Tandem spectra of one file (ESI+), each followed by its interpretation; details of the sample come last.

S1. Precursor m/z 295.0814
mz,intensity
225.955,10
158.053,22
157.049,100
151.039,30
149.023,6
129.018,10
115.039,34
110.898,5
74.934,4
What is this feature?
Best ion formula, uncertain: C14H15O7+. Estimated probability 0.89. RT = 4.1 min.
Peak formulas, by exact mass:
  157.049: C7H9O4+ (loss of C7H6O3)
  151.039: C8H7O3+ (loss of C6H8O4)
  149.023: C8H5O3+ (loss of C6H10O4)
  129.018: C5H5O4+ (loss of C9H10O3)
  115.039: C5H7O3+ (loss of C9H8O4)

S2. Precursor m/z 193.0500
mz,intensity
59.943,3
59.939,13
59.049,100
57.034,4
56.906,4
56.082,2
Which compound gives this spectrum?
Tentative formulas, best first: C10H9O4+ (score 0.50, explains 48%). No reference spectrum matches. RT = 4.2 min

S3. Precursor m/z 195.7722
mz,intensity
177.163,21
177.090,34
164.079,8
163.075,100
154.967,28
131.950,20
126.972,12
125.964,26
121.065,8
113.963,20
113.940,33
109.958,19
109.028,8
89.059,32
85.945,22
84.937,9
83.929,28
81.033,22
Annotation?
Formula: undetermined. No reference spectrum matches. RT = 4.3 min

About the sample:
The study covers: Bacteria, Fungi
Acquired on: Q Exactive Plus
Method: reverse phase LC-MS/MS, Q Exactive Plus
Material: wood shavings extract
Extract: 50% methanol soak
Data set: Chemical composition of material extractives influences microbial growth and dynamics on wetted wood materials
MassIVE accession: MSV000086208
